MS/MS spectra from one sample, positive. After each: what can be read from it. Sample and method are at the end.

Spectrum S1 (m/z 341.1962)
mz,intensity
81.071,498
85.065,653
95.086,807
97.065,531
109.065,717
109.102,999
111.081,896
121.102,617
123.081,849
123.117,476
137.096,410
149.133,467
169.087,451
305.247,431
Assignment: Ion C18H29O6+, likely [M+H]+ of C18H28O6; structure open. Retention time: 13.5 min.
Peak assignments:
- 169.087 C9H13O3+
- 149.133 C11H17+
- 137.096 C9H13O+
- 123.117 C9H15+
- 123.081 C8H11O+
- 121.102 C9H13+
- 111.081 C7H11O+
- 109.102 C8H13+
- 109.065 C7H9O+
- 97.065 C6H9O+
- 95.086 C7H11+
- 85.065 C5H9O+
- 81.071 C6H9+

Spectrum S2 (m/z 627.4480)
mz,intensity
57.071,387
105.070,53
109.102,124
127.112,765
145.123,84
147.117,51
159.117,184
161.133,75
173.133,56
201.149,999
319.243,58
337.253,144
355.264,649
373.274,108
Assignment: Small ions: 173.133 C13H17+, 161.133 C12H17+, 159.117 C12H15+, 147.117 C11H15+, 109.102 C8H13+, 105.070 C8H9+, 57.071 C4H9+. No confident formula. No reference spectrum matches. Retention time: 13.5 min.

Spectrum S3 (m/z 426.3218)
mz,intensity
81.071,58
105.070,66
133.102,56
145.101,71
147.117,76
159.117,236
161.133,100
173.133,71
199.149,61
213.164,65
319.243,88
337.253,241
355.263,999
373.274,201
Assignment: Likely Muricholic acid, CC(CCC(=O)O)C1CCC2C3C(O)C(O)C4CC(O)CCC4(C)C3CCC12C (C24H40O5, [M+NH4]+). Likely class: Steroids and steroid derivatives. Retention time: 13.4 min.
Peak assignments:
- 373.274 C24H37O3+ (2 H2O + NH3 lost)
- 355.263 C24H35O2+ (H9NO3 lost)
- 337.253 C24H33O+ (H11NO4 lost)
- 213.164 C16H21+
- 199.149 C15H19+
- 173.133 C13H17+
- 161.133 C12H17+
- 159.117 C12H15+
- 147.117 C11H15+
- 145.101 C11H13+
- 133.102 C10H13+
- 105.070 C8H9+
- 81.071 C6H9+
Ranked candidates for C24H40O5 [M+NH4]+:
- Muricholic acid, CC(CCC(=O)O)C1CCC2C3C(O)C(O)C4CC(O)CCC4(C)C3CCC12C: 0.73
- CC(CCC(=O)O)C1CCC2C3C(O)CC4CC(O)CCC4(C)C3C(O)CC12C: 0.05
- other: 0.22

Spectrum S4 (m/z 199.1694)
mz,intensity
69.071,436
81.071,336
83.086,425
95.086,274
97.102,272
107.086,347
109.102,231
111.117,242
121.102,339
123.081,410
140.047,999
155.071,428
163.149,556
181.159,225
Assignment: Ion C12H23O2+, likely [M+H]+ of C12H22O2; structure open. Retention time: 13.5 min.
Peak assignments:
- 181.159 C12H21O+ (H2O lost)
- 163.149 C12H19+ (2 H2O lost)
- 121.102 C9H13+ (C3H10O2 lost)
- 111.117 C8H15+ (C4H8O2 lost)
- 109.102 C8H13+ (C4H10O2 lost)
- 107.086 C8H11+ (C4H12O2 lost)
- 97.102 C7H13+
- 95.086 C7H11+
- 83.086 C6H11+
- 81.071 C6H9+
- 69.071 C5H9+

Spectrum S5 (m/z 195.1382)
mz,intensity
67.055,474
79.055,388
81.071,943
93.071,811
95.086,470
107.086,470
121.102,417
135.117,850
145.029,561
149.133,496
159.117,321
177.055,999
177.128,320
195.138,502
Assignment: Ion formula C12H19O2+; adduct and structure open. Retention time: 13.5 min.
Peak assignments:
- 195.138 C12H19O2+ (precursor)
- 177.128 C12H17O+ (H2O lost)
- 159.117 C12H15+ (2 H2O lost)
- 149.133 C11H17+ (CH2O2 lost)
- 135.117 C10H15+ (C2H4O2 lost)
- 121.102 C9H13+ (C3H6O2 lost)
- 107.086 C8H11+ (C4H8O2 lost)
- 95.086 C7H11+
- 93.071 C7H9+
- 81.071 C6H9+
- 79.055 C6H7+
- 67.055 C5H7+

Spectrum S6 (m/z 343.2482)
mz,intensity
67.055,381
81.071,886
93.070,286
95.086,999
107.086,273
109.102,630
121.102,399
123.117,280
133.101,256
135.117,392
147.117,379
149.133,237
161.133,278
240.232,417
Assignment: Ion C19H35O5+, likely [M+H]+ of C19H34O5; structure open. Retention time: 13.5 min.
Peak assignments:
- 161.133 C12H17+
- 149.133 C11H17+
- 147.117 C11H15+
- 135.117 C10H15+
- 133.101 C10H13+
- 123.117 C9H15+
- 121.102 C9H13+
- 109.102 C8H13+
- 107.086 C8H11+
- 95.086 C7H11+
- 93.070 C7H9+
- 81.071 C6H9+
- 67.055 C5H7+

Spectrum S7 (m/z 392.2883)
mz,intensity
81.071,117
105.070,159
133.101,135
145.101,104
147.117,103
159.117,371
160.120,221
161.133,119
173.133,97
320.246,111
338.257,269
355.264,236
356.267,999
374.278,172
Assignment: Ion formula C24H39O4+; adduct and structure open. What was isolated is the M+1 isotope of that ion. Retention time: 13.4 min.

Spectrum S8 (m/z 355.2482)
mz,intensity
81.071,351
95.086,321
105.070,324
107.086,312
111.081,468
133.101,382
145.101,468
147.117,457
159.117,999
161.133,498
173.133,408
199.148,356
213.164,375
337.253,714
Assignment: Ion C20H35O5+, likely [M+H]+ of C20H34O5; structure open. Retention time: 13.5 min.
Peak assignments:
- 173.133 C13H17+
- 161.133 C12H17+
- 159.117 C12H15+
- 147.117 C11H15+
- 145.101 C11H13+
- 133.101 C10H13+
- 111.081 C7H11O+
- 107.086 C8H11+
- 105.070 C8H9+
- 95.086 C7H11+
- 81.071 C6H9+

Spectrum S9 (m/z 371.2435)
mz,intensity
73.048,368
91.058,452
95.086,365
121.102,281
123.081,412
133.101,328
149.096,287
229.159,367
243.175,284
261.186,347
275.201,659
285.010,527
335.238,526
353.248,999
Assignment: Tentative composition C20H35O6+. This ion alone may not settle the call. Retention time: 13.5 min.
Peak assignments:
- 275.201 C18H27O2+ (C2H8O4 lost)
- 261.186 C17H25O2+
- 243.175 C17H23O+
- 149.096 C10H13O+
- 133.101 C10H13+
- 123.081 C8H11O+
- 121.102 C9H13+
- 95.086 C7H11+

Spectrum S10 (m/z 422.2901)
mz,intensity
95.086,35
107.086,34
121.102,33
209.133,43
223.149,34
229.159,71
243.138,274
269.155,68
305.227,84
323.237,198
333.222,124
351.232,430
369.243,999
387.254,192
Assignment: Tentatively 3a-7,12-diketo-cholanic-acid, CC(CCC(=O)O)C1CCC2C3C(=O)CC4CC(O)CCC4(C)C3CC(=O)C12C or a related isomer (C24H36O5, [M+NH4]+). Likely class: Steroids and steroid derivatives. Retention time: 13.5 min.
Peak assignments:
- 387.254 C24H35O4+ (H2O + NH3 lost)
- 369.243 C24H33O3+ (2 H2O + NH3 lost)
- 351.232 C24H31O2+ (H9NO3 lost)
- 333.222 C24H29O+ (H11NO4 lost)
- 323.237 C23H31O+ (CH9NO4 lost)
- 305.227 C23H29+
- 229.159 C16H21O+
- 209.133 C16H17+
Ranked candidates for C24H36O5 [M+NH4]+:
- 3a-7,12-diketo-cholanic-acid, CC(CCC(=O)O)C1CCC2C3C(=O)CC4CC(O)CCC4(C)C3CC(=O)C12C: 0.32
- other: 0.68

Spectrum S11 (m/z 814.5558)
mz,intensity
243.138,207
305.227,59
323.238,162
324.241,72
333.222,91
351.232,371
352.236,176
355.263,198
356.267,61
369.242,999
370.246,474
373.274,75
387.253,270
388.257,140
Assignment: Tentative composition C48H77O10+. What was isolated is the M+1 isotope of that ion. Retention time: 13.5 min.

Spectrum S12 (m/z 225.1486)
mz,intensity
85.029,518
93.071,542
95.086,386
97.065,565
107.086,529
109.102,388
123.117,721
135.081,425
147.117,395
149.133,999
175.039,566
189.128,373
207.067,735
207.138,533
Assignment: Ion C13H21O3+, likely [M+H]+ of C13H20O3; structure open. Retention time: 13.5 min.
Peak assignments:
- 207.138 C13H19O2+ (H2O lost)
- 189.128 C13H17O+ (2 H2O lost)
- 149.133 C11H17+ (C2H4O3 lost)
- 147.117 C11H15+ (C2H6O3 lost)
- 135.081 C9H11O+ (C4H10O2 lost)
- 123.117 C9H15+
- 109.102 C8H13+
- 107.086 C8H11+
- 97.065 C6H9O+
- 95.086 C7H11+
- 93.071 C7H9+
- 85.029 C4H5O2+

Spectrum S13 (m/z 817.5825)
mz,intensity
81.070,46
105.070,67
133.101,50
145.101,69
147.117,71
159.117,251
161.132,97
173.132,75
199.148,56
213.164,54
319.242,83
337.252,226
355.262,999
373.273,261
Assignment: Ion formula C48H81O10+; adduct and structure open. Retention time: 13.4 min.

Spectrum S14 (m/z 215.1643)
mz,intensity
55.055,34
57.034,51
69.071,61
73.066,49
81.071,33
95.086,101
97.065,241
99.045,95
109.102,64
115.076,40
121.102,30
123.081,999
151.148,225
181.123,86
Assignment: Ion C12H23O3+, likely [M+H]+ of C12H22O3; structure open. Much of the strong signal is not assigned to this ion. Retention time: 13.4 min.

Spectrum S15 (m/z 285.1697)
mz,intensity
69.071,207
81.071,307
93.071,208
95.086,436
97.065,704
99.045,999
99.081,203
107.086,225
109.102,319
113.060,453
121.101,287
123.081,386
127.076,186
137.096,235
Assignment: Ion C15H25O5+, likely [M+H]+ of C15H24O5; structure open. Retention time: 13.5 min.
Peak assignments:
- 137.096 C9H13O+
- 127.076 C7H11O2+
- 123.081 C8H11O+
- 121.101 C9H13+
- 113.060 C6H9O2+
- 109.102 C8H13+
- 107.086 C8H11+
- 99.081 C6H11O+
- 99.045 C5H7O2+
- 97.065 C6H9O+
- 95.086 C7H11+
- 93.071 C7H9+
- 81.071 C6H9+
- 69.071 C5H9+
Ranked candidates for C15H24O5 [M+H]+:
- Dihydroartemisinin, CC1CCC2C(C)C(O)OC3OC4(C)CCC1C32OO4: 0.17
- CC1CCC2C(C)CCC3C(C)C(=O)OC(O1)C23OO: 0.13
- CC1CCC2C(C)C(O)OC3OCC4(C)CC1C32OO4: 0.08
- CC1C(O)OC2OC3(C)CCC4(C)CCCC1C24OO3: 0.05
- CC1CCC2C(C)(O)COC3OC4(C)CCC1C32OO4: 0.04
- other: 0.53

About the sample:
Source: Mus musculus
Instrument: Q-Exactive
Study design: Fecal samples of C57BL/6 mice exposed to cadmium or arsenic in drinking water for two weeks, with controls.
Strain: C57BL/6
Material: feces
Time: 2 weeks exposure
Method: nanoLC Q-Exactive positive DDA
Medium: drinking water
Title: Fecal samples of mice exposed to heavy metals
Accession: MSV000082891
